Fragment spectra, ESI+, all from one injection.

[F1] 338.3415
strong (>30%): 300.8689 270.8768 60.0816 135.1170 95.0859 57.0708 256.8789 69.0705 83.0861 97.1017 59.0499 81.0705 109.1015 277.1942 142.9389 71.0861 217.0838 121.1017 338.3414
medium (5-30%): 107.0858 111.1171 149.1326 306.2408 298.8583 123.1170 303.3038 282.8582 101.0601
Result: Ion formula C22H44NO+; adduct and structure open. Estimated probability 0.99. tR 60.7 min.
Assigned peaks: 338.3414 C22H44NO+ (precursor) | 149.1326 C11H17+ | 135.1170 C10H15+ | 123.1170 C9H15+ | 121.1017 C9H13+ | 111.1171 C8H15+ | 109.1015 C8H13+ | 107.0858 C8H11+ | 97.1017 C7H13+ | 95.0859 C7H11+ | 83.0861 C6H11+ | 81.0705 C6H9+ | 71.0861 C5H11+ | 69.0705 C5H9+ | 60.0816 C3H10N+ | 59.0499 C3H7O+ | 57.0708 C4H9+

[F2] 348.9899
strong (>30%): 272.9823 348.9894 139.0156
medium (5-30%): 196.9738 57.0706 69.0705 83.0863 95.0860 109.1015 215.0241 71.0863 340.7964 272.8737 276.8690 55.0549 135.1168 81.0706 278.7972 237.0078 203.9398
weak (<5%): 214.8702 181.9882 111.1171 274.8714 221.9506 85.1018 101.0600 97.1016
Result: Likely Tris(1-chloro-2-propyl)phosphate, CC(CCl)OP(=O)(OC(C)CCl)OC(C)CCl or a close isomer (C9H18Cl3O4P, [M+Na]+). Class: Organic phosphoric acids and derivatives. Estimated probability 0.77. tR 59.6 min.
Assigned peaks: 348.9894 C9H18Cl3NaO4P+ (precursor) | 196.9738 C3H8ClNaO4P+ | 111.1171 C8H15+ | 109.1015 C8H13+ | 97.1016 C7H13+ | 95.0860 C7H11+ | 85.1018 C6H13+ | 83.0863 C6H11+ | 81.0706 C6H9+ | 71.0863 C5H11+ | 69.0705 C5H9+ | 57.0706 C4H9+ | 55.0549 C4H7+
Chance of each structure for C9H18Cl3O4P [M+Na]+: 0.30 Tris(1-chloro-2-propyl)phosphate, CC(CCl)OP(=O)(OC(C)CCl)OC(C)CCl | 0.05 Tris(3-chloropropyl) phosphate, O=P(OCCCCl)(OCCCCl)OCCCCl | 0.04 bis(1-chloropropan-2-yl) 2-chloropropyl phosphate, CC(Cl)COP(=O)(OC(C)CCl)OC(C)CCl | 0.03 Tris(2-chloropropyl) phosphate, CC(Cl)COP(=O)(OCC(C)Cl)OCC(C)Cl | 0.58 none of these

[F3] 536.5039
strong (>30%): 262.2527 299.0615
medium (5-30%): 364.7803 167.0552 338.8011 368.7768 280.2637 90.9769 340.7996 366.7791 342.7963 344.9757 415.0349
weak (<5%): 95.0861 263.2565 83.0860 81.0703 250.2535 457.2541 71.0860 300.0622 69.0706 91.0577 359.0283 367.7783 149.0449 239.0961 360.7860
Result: Ion formula C34H66NO3+; adduct and structure open. Much of the strong signal is not assigned to this ion. tR 58.6 min.

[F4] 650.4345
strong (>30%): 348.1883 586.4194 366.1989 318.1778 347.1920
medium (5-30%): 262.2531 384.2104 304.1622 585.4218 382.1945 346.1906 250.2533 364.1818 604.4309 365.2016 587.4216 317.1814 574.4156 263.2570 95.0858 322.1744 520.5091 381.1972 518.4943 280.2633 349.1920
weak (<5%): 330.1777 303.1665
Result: Neutral losses: CH2O2 to 604.4309, CH2O2 + H2O to 586.4194. By mass alone: 95.0858 C7H11+. tR 60.4 min.

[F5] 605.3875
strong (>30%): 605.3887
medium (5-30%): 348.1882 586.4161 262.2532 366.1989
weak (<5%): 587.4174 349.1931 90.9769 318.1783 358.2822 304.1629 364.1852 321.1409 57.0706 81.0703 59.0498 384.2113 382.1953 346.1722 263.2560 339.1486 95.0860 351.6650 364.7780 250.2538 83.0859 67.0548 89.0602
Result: By mass alone: 95.0860 C7H11+, 89.0602 C4H9O2+, 83.0859 C6H11+, 81.0703 C6H9+, 67.0548 C5H7+, 59.0498 C3H7O+, 57.0706 C4H9+. tR 60.6 min.

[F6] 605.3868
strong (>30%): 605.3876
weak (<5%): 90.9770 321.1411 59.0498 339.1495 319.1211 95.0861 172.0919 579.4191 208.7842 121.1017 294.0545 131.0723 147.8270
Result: By mass alone: 121.1017 C9H13+, 95.0861 C7H11+, 59.0498 C3H7O+. tR 59.7 min.

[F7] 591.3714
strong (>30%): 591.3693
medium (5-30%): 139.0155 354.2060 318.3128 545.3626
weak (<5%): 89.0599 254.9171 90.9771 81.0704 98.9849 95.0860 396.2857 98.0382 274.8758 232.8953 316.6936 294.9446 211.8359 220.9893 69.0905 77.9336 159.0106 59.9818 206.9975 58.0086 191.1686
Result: By mass alone: 95.0860 C7H11+, 89.0599 C4H9O2+, 81.0704 C6H9+. tR 60.2 min.

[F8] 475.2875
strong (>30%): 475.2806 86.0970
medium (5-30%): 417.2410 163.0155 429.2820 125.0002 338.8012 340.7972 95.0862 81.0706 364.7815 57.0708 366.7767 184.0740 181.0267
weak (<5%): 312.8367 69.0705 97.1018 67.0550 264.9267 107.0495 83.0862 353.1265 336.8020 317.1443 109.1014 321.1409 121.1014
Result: By mass alone: 121.1014 C9H13+, 109.1014 C8H13+, 107.0495 C7H7O+, 97.1018 C7H13+, 95.0862 C7H11+, 86.0970 C5H12N+, 83.0862 C6H11+, 81.0706 C6H9+, 69.0705 C5H9+, 67.0550 C5H7+. tR 59.8 min.

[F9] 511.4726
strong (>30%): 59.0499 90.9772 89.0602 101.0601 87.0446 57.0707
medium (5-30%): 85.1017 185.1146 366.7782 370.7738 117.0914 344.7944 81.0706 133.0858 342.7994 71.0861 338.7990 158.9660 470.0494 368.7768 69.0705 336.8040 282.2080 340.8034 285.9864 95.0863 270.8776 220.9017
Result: By mass alone: 117.0914 C6H13O2+, 101.0601 C5H9O2+, 95.0863 C7H11+, 89.0602 C4H9O2+, 87.0446 C4H7O2+, 85.1017 C6H13+, 81.0706 C6H9+, 71.0861 C5H11+, 69.0705 C5H9+. tR 60.4 min.

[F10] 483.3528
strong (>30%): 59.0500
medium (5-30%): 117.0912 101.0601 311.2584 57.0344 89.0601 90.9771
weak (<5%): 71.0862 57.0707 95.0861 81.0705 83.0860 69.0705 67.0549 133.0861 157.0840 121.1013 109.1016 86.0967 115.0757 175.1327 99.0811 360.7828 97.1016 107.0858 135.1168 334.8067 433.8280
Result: Likely PPG (8), CC(O)COC(C)COC(C)COC(C)COC(C)COC(C)COC(C)COC(C)CO or a close isomer (C24H50O9, [M+H]+). Estimated probability 0.81. tR 58.5 min.
Assigned peaks: 117.0912 C6H13O2+ | 101.0601 C5H9O2+ | 95.0861 C7H11+ | 89.0601 C4H9O2+ | 83.0860 C6H11+ | 81.0705 C6H9+ | 71.0862 C5H11+ | 59.0500 C3H7O+ | 57.0707 C4H9+ | 57.0344 C3H5O+
Chance of each structure for C24H50O9 [M+H]+: 0.21 PPG (8), CC(O)COC(C)COC(C)COC(C)COC(C)COC(C)COC(C)COC(C)CO | 0.13 CC(O)COC(C)COC(C)COC(C)COCC(C)OCC(C)OCC(C)OCC(C)O | 0.66 none of these

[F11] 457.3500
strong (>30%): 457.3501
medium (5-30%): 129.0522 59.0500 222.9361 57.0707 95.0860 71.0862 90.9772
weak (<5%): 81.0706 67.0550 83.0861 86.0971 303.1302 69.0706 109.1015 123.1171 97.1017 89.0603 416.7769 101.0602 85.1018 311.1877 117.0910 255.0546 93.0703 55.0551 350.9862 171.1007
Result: By mass alone: 123.1171 C9H15+, 117.0910 C6H13O2+, 109.1015 C8H13+, 101.0602 C5H9O2+, 97.1017 C7H13+, 95.0860 C7H11+, 93.0703 C7H9+, 89.0603 C4H9O2+, 86.0971 C5H12N+, 85.1018 C6H13+, 83.0861 C6H11+, 81.0706 C6H9+, 71.0862 C5H11+, 69.0706 C5H9+, 67.0550 C5H7+. tR 59.0 min.

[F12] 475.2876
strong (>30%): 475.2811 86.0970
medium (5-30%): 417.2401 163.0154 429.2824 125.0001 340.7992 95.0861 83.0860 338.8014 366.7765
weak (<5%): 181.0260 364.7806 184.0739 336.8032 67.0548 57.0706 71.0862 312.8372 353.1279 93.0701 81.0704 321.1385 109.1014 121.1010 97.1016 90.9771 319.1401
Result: Neutral losses: CH2O2 to 429.2824. By mass alone: 109.1014 C8H13+, 95.0861 C7H11+, 93.0701 C7H9+, 86.0970 C5H12N+, 83.0860 C6H11+, 81.0704 C6H9+, 71.0862 C5H11+, 67.0548 C5H7+, 57.0706 C4H9+. tR 60.4 min.

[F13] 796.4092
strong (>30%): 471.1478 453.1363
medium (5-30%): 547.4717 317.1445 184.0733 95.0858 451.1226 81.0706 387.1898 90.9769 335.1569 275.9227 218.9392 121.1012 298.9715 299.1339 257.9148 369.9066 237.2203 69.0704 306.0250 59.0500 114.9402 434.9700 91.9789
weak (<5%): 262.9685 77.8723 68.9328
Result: By mass alone: 121.1012 C9H13+, 95.0858 C7H11+, 81.0706 C6H9+, 69.0704 C5H9+. tR 60.5 min.

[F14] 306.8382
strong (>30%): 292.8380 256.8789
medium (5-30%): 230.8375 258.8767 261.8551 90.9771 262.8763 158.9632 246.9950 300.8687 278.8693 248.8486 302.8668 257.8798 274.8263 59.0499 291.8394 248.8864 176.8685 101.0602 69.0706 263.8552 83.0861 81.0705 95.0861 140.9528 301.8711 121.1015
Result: Likely inorganic or metal-containing ion. Estimated probability 0.80. tR 58.9 min.

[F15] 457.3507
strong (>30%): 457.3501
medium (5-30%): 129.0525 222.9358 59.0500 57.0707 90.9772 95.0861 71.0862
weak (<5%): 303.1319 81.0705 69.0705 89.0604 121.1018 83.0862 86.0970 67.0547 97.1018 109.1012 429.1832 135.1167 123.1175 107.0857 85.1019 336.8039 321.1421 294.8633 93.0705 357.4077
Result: By mass alone: 135.1167 C10H15+, 123.1175 C9H15+, 121.1018 C9H13+, 109.1012 C8H13+, 107.0857 C8H11+, 97.1018 C7H13+, 95.0861 C7H11+, 93.0705 C7H9+, 89.0604 C4H9O2+, 86.0970 C5H12N+, 85.1019 C6H13+, 83.0862 C6H11+, 81.0705 C6H9+, 71.0862 C5H11+, 69.0705 C5H9+, 67.0547 C5H7+. tR 60.8 min.

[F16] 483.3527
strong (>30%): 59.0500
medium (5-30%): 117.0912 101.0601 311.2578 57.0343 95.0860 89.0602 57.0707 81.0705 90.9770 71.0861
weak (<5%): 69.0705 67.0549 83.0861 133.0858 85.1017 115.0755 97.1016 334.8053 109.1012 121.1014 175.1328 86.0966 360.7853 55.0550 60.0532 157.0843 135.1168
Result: Likely PPG (8), CC(O)COC(C)COC(C)COC(C)COC(C)COC(C)COC(C)COC(C)CO or a close isomer (C24H50O9, [M+H]+). Class: Organooxygen compounds. Estimated probability 0.80. tR 59.4 min.
Assigned peaks: 133.0858 C6H13O3+ | 117.0912 C6H13O2+ | 101.0601 C5H9O2+ | 95.0860 C7H11+ | 89.0602 C4H9O2+ | 85.1017 C6H13+ | 83.0861 C6H11+ | 81.0705 C6H9+ | 71.0861 C5H11+ | 69.0705 C5H9+ | 67.0549 C5H7+ | 59.0500 C3H7O+ | 57.0707 C4H9+ | 57.0343 C3H5O+
Chance of each structure for C24H50O9 [M+H]+: 0.21 PPG (8), CC(O)COC(C)COC(C)COC(C)COC(C)COC(C)COC(C)COC(C)CO | 0.13 CC(O)COC(C)COC(C)COC(C)COCC(C)OCC(C)OCC(C)OCC(C)O | 0.66 none of these

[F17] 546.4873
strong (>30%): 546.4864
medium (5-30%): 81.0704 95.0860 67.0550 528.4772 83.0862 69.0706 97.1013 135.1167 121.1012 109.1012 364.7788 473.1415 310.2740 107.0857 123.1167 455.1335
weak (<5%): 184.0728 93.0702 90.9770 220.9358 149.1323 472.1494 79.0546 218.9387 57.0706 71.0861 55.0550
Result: Tentative composition C35H64NO3+. Estimated probability 0.61. tR 58.6 min.
Assigned peaks: 546.4864 C35H64NO3+ (precursor) | 528.4772 C35H62NO2+ (loss of H2O) | 310.2740 C19H36NO2+ | 149.1323 C11H17+ | 135.1167 C10H15+ | 123.1167 C9H15+ | 121.1012 C9H13+ | 109.1012 C8H13+ | 107.0857 C8H11+ | 97.1013 C7H13+ | 95.0860 C7H11+ | 93.0702 C7H9+ | 83.0862 C6H11+ | 81.0704 C6H9+ | 79.0546 C6H7+ | 71.0861 C5H11+ | 69.0706 C5H9+ | 67.0550 C5H7+ | 57.0706 C4H9+ | 55.0550 C4H7+

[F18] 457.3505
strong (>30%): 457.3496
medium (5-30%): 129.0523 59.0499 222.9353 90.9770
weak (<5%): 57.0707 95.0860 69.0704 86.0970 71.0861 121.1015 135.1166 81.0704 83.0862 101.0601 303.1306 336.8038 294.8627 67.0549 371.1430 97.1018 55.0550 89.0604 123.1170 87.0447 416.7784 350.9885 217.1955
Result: By mass alone: 123.1170 C9H15+, 121.1015 C9H13+, 101.0601 C5H9O2+, 97.1018 C7H13+, 95.0860 C7H11+, 89.0604 C4H9O2+, 87.0447 C4H7O2+, 86.0970 C5H12N+, 83.0862 C6H11+, 81.0704 C6H9+, 71.0861 C5H11+, 69.0704 C5H9+, 67.0549 C5H7+, 55.0550 C4H7+. tR 58.5 min.

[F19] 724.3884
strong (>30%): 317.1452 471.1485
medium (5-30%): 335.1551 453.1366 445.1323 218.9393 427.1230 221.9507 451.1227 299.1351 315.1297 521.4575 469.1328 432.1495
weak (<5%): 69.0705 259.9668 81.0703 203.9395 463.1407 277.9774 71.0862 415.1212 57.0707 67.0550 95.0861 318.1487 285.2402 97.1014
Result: Tentative formulas, best first: C35H59NNaO13+ (88% of fragment height). tR 60.7 min.

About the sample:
Species: Bathymodiolus azoricus
MS platform: Q Exactive
Preparation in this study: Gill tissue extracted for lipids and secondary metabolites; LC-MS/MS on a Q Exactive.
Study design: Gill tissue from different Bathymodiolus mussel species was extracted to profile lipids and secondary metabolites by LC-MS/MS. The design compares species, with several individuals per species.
Material: gill tissue
Title: Bathymodiolus comp
Tags: metabolomics
